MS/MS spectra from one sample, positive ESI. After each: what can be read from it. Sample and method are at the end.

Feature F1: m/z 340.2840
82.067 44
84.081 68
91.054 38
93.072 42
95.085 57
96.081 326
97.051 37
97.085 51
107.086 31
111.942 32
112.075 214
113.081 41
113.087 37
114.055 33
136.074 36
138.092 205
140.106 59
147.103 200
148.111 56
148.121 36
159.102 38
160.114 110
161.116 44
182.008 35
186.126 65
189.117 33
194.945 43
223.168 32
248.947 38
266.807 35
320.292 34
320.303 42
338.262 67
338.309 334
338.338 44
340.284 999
Composition C20H38NO3+; not identified further. It comes off at 496 s.

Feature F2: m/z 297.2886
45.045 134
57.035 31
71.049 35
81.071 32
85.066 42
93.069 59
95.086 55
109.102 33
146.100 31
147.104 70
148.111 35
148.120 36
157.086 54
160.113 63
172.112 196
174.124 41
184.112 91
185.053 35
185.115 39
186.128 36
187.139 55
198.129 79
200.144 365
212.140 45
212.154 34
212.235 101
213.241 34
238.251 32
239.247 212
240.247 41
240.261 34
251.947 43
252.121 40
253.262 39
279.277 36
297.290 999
Best ion formula, uncertain: C18H37N2O+. This spectrum alone may not be enough to confirm it. It comes off at 522 s.

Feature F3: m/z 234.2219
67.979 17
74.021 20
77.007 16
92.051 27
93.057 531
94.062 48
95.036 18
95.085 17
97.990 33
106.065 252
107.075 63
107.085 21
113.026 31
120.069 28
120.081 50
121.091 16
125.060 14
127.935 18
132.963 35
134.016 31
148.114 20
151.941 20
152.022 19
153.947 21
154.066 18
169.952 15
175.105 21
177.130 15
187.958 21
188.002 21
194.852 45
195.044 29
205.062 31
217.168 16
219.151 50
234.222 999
Ion C16H28N+, likely [M+H]+ of C16H27N; structure open. Confidence 0.82. It comes off at 507 s.
Chance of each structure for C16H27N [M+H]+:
  4-undecylpyridine, CCCCCCCCCCCc1ccncc1: 20%
  2-undecylpyridine, CCCCCCCCCCCc1ccccn1: 4%
  4-(5-propyloctyl)pyridine, CCCC(CCC)CCCCc1ccncc1: 3%
  none of these: 73%

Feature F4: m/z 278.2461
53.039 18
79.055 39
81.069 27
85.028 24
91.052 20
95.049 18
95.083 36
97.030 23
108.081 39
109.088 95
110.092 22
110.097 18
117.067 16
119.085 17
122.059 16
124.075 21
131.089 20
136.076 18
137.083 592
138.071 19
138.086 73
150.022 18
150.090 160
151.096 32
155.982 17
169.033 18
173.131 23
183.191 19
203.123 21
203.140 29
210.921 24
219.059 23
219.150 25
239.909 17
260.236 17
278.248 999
Composition C18H32NO+; not identified further. This scan alone may not settle the call. Confidence 0.95. It comes off at 517 s.
Chance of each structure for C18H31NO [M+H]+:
  2,3-dimethyl-6-undecyl-1H-pyridin-4-one, CCCCCCCCCCCc1cc(=O)c(C)c(C)[nH]1: 11%
  none of these: 89%

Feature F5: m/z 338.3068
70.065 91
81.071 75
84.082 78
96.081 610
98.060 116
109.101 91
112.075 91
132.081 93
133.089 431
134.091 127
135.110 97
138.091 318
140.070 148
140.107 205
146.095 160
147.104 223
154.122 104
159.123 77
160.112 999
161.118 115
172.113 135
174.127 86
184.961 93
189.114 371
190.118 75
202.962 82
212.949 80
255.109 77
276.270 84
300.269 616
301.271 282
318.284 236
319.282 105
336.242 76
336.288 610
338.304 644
By mass alone: 140.107 C8H14NO+, 132.081 C9H10N+, 109.101 C8H13+, 96.081 C6H10N+, 70.065 C4H8N+. It comes off at 498 s.

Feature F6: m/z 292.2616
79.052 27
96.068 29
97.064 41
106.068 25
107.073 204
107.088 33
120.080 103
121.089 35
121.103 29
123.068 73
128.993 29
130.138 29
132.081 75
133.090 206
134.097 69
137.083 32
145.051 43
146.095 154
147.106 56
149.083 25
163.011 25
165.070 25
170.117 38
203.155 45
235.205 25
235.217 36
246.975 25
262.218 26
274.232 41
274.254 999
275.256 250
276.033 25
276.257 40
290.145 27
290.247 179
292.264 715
Ion C19H34NO+, likely [M+H]+ of C19H33NO; structure open. Confidence 0.89. It comes off at 510 s.

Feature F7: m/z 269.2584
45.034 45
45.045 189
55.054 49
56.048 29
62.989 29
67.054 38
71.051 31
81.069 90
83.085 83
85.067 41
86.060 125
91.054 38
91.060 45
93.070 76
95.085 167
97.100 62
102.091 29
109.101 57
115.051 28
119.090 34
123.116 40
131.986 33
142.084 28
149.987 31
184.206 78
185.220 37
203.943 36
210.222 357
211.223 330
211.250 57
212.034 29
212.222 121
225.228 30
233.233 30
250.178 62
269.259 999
By mass alone: 109.101 C8H13+, 97.100 C7H13+, 95.085 C7H11+, 86.060 C4H8NO+, 83.085 C6H11+, 81.069 C6H9+, 55.054 C4H7+, 45.034 C2H5O+. It comes off at 494 s.

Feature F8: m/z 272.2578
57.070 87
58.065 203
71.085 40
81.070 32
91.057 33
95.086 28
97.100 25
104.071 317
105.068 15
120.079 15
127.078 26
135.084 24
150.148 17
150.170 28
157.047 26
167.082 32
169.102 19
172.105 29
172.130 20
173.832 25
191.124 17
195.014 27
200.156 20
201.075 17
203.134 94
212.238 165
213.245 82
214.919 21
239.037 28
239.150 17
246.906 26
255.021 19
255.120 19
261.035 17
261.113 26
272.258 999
Neutral losses: C2H4O2 to 212.238. Ion C16H34NO2+, likely [M+H]+ of C16H33NO2; structure open. Class: Carboxylic acids and derivatives. Confidence 0.76. It comes off at 518 s.
Chance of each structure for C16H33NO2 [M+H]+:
  2-(Dodecyldimethylammonio)acetate, CCCCCCCCCCCC[N+](C)(C)CC(=O)[O-]: 23%
  none of these: 77%

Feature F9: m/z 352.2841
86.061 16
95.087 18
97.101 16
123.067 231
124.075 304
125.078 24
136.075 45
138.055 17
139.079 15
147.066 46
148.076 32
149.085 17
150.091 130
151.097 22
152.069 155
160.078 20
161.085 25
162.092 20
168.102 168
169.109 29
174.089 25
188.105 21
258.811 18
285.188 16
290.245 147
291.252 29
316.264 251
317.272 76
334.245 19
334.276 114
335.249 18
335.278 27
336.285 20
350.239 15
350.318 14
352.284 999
Neutral losses: 2 H2O to 316.264. Best ion formula, uncertain: C21H38NO3+. Confidence 0.82. It comes off at 503 s.

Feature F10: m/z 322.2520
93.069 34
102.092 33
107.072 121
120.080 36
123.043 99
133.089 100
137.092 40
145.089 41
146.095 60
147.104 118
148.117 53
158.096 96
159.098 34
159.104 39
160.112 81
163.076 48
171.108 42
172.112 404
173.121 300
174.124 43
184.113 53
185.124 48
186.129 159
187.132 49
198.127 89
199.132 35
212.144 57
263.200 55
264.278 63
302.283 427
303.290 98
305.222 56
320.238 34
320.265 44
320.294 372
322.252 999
By mass alone: 172.112 C12H14N+, 160.112 C11H14N+, 158.096 C11H12N+, 120.080 C8H10N+, 102.092 C5H12NO+, 93.069 C7H9+. It comes off at 533 s.

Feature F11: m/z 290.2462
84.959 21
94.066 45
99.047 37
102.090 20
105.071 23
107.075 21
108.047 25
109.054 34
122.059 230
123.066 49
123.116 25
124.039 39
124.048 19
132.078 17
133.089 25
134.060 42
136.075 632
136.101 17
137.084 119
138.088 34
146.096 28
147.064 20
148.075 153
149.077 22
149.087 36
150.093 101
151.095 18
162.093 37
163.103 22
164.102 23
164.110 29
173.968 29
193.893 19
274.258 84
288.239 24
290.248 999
Ion C19H32NO+, likely [M+H]+ of C19H31NO; structure open. Confidence 0.72. It comes off at 530 s.

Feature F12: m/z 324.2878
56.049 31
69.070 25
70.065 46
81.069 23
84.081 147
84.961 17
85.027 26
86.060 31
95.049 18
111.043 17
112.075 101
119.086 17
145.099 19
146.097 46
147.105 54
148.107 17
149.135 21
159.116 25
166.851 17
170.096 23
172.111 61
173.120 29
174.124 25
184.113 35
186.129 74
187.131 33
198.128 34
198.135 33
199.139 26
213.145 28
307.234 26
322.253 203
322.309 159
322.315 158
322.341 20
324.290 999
Best ion formula, uncertain: C20H38NO2+. This scan alone may not settle the call. It comes off at 526 s.

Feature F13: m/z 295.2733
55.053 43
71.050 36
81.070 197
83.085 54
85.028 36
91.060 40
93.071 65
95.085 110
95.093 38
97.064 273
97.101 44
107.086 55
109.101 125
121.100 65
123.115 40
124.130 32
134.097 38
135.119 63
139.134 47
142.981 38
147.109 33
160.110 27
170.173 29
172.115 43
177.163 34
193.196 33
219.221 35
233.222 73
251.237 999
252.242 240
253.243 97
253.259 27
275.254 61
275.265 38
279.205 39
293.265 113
Best ion formula, uncertain: C18H35N2O+. Another ion of the same compound would help confirm this. Confidence 0.78. It comes off at 515 s.

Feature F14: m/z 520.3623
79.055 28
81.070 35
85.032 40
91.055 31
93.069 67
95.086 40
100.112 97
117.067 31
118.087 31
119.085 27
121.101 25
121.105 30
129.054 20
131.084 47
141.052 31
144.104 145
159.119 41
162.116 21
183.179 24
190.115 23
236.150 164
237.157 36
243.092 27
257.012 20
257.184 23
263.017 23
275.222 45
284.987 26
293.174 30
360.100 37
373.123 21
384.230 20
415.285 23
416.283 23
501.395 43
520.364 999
Best ion formula, uncertain: C30H50NO6+. It comes off at 538 s.

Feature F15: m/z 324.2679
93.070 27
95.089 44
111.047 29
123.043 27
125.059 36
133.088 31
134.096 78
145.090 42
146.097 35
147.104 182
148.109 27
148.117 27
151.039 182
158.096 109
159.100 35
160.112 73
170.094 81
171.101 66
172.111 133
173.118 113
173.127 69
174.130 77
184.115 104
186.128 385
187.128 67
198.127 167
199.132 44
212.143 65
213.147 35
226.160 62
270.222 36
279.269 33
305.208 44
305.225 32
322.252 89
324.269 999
By mass alone: 160.112 C11H14N+, 158.096 C11H12N+, 146.097 C10H12N+, 134.096 C9H12N+, 93.070 C7H9+. It comes off at 540 s.

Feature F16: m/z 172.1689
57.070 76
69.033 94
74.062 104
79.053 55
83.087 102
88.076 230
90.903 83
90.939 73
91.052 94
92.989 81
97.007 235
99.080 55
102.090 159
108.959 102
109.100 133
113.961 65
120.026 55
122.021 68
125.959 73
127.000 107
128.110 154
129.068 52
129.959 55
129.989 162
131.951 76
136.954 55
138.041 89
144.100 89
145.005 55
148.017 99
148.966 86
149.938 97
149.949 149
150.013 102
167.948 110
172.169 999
Best ion formula, uncertain: C10H22NO+. It comes off at 512 s.

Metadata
Species: Dictyotales
Instrument: UHPLC-ESI-MS qTof
Study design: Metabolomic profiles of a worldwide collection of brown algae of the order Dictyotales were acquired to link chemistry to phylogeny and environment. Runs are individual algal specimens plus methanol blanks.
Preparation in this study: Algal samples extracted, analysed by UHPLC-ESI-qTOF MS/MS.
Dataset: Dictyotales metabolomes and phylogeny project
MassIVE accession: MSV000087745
